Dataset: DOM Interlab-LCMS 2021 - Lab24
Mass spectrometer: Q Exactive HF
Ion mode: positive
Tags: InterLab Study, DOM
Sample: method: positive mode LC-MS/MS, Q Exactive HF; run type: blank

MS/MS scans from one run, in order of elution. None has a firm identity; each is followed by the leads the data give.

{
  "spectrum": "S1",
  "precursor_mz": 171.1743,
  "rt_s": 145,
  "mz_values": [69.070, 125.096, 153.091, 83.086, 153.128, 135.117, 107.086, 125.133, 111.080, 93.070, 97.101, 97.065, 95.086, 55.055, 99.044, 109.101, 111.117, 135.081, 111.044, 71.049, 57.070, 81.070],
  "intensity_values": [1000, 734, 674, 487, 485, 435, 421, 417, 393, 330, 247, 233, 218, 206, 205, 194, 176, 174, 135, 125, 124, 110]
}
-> Likely formula C11H22O ([M+H]+, ion C11H23O+).

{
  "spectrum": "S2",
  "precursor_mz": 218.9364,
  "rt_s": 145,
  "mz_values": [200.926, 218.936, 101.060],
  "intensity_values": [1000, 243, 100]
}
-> Neutral losses: H2O to 200.926.

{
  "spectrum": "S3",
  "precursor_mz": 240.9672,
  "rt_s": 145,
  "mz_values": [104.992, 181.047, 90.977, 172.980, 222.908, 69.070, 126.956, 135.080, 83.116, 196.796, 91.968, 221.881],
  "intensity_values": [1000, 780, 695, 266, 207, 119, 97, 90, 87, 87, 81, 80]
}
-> Likely salt cluster ion: C4H5O6Na4+.

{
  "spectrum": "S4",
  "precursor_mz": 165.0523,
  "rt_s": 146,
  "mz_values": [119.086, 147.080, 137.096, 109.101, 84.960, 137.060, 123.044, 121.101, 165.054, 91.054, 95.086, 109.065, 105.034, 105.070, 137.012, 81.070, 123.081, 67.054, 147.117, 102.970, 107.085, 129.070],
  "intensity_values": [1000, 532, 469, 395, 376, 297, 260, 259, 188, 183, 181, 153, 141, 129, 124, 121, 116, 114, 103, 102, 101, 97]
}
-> Ion formula probably C7H10NaO3+. Another ion of the same compound would help confirm this. Much of the strong signal is not assigned to this ion.

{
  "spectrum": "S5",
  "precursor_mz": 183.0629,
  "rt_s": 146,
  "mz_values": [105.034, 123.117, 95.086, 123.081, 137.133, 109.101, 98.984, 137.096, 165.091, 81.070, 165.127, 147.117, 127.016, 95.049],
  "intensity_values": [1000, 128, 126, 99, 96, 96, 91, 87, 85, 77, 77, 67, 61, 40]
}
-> Ion formula probably C7H12NaO4+.
Structure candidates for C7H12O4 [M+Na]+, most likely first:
0.08 3,3-Dimethylglutaric acid, CC(C)(CC(=O)O)CC(=O)O
0.06 2,2-dimethylglutaric acid, CC(C)(CCC(=O)O)C(=O)O
0.86 something else
Peak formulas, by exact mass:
81.070 C6H9+
95.049 C6H7O+
105.034 C7H5O+

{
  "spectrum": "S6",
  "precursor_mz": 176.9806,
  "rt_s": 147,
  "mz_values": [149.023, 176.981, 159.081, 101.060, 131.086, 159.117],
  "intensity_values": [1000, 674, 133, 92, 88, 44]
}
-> Unknown.

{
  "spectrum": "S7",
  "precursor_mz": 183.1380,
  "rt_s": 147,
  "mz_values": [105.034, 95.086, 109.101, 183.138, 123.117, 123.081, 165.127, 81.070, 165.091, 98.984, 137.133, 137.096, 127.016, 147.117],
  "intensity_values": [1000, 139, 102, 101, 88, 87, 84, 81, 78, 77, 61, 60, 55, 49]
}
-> Likely formula C11H18O2 ([M+H]+, ion C11H19O2+). Much of the strong signal is not assigned to this ion.

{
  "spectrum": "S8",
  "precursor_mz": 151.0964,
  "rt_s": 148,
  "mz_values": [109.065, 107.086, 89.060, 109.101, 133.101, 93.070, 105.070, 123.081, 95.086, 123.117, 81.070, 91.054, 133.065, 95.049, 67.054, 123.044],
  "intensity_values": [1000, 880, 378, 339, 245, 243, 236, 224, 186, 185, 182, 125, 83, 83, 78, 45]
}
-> Likely formula C6H14O4 ([M+H]+, ion C6H15O4+). Much of the strong signal is not assigned to this ion.

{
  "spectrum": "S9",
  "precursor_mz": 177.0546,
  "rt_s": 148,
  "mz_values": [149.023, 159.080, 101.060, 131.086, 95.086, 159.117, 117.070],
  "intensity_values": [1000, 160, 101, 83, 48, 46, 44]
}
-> [M+H-H2O]+ of C10H10O4; a weak lead is Monoethyl phthalate, CCOC(=O)c1ccccc1C(=O)O or something close to it.
Structure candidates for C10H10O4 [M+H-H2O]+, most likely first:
0.27 Monoethyl phthalate, CCOC(=O)c1ccccc1C(=O)O
0.73 something else
Peak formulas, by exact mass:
149.023 C8H5O3+

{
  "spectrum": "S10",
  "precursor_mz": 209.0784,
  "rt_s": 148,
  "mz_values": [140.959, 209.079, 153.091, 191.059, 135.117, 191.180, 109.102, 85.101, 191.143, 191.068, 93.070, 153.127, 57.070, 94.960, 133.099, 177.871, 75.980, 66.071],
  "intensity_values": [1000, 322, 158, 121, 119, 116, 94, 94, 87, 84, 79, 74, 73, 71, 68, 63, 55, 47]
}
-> Small ions: 153.091 C9H13O2+, 109.102 C8H13+, 93.070 C7H9+, 85.101 C6H13+, 57.070 C4H9+.

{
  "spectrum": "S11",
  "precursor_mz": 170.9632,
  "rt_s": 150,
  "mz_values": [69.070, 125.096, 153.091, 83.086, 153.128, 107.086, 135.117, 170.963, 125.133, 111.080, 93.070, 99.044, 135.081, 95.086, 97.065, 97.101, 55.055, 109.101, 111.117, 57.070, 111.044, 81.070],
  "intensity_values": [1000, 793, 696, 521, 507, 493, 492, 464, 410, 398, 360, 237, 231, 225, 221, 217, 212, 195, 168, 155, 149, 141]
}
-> Unassigned.

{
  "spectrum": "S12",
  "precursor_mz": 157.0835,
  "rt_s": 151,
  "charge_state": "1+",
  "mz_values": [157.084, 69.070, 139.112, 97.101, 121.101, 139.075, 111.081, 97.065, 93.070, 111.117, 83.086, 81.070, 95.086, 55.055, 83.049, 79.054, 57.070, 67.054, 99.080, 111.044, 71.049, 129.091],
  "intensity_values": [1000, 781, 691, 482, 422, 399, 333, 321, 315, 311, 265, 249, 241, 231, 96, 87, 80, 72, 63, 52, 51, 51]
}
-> Likely formula C6H14O3 ([M+Na]+, ion C6H14NaO3+).

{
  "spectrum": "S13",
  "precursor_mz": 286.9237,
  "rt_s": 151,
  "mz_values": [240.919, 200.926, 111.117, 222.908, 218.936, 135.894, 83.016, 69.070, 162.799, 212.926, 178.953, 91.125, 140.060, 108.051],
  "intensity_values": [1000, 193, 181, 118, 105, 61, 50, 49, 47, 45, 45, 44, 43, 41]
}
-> Likely inorganic or metal-containing ion.

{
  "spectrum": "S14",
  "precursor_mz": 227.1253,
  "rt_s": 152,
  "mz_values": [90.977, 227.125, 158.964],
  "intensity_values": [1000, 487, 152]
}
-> Composition C10H20NaO4+; not identified further. Another ion of the same compound would help confirm this. Much of the strong signal is not assigned to this ion.

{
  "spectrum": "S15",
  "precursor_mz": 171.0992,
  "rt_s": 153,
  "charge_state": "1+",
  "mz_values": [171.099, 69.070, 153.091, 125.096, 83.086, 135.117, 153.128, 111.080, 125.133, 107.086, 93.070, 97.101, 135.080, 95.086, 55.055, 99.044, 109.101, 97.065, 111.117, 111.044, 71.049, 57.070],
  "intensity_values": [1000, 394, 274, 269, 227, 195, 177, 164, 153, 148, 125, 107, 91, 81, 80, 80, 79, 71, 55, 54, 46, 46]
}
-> Small ions: 111.044 C6H7O2+, 99.044 C5H7O2+, 97.065 C6H9O+, 57.070 C4H9+.

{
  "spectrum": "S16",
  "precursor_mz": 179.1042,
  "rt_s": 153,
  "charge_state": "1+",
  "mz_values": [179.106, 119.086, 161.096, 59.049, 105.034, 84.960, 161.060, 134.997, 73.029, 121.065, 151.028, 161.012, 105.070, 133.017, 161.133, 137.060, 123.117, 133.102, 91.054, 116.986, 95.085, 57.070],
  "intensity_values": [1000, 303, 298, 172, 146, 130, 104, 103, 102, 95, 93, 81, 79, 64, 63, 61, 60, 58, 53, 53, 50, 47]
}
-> Composition C9H16NaO2+; not identified further. Another ion of the same compound would help confirm this.

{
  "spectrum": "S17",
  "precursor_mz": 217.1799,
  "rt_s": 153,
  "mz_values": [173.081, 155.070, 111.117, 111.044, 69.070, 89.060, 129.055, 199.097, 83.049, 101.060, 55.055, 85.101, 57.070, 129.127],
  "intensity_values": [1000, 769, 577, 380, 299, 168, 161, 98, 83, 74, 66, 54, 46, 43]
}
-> Likely formula C12H24O3 ([M+H]+, ion C12H25O3+).

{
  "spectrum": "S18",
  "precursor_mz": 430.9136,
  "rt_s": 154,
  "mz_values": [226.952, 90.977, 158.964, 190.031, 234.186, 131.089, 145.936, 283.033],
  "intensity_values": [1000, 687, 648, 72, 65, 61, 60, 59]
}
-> Likely inorganic or metal-containing ion.

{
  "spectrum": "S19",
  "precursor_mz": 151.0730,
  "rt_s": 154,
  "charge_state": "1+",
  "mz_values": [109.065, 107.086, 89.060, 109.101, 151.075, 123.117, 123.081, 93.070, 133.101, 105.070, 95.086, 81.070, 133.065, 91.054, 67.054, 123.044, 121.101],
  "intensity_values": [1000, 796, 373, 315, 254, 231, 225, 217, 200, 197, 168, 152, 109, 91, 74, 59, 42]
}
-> Likely formula C9H10O2 ([M+H]+, ion C9H11O2+).
Peak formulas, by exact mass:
67.054 C5H7+
81.070 C6H9+
91.054 C7H7+
93.070 C7H9+
95.086 C7H11+
105.070 C8H9+
107.086 C8H11+
109.065 C7H9O+
123.044 C7H7O2+
123.081 C8H11O+
133.065 C9H9O+
151.075 C9H11O2+ (precursor)

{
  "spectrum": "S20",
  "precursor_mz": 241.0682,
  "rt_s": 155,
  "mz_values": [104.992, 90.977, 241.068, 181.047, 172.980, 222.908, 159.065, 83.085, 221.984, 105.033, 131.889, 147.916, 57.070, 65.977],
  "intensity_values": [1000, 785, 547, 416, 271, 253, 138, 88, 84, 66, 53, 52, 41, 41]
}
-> Composition C9H14NaO6+; not identified further.

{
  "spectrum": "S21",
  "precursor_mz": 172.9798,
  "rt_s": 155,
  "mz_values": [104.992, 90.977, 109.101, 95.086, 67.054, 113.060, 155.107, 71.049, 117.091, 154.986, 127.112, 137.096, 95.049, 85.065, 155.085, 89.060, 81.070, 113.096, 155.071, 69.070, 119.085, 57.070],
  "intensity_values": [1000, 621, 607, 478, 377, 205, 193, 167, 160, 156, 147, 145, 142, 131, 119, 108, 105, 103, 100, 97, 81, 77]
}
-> Not annotated.

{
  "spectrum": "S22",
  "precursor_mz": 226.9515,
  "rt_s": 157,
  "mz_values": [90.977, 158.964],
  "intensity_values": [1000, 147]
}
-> Likely inorganic or metal-containing ion.
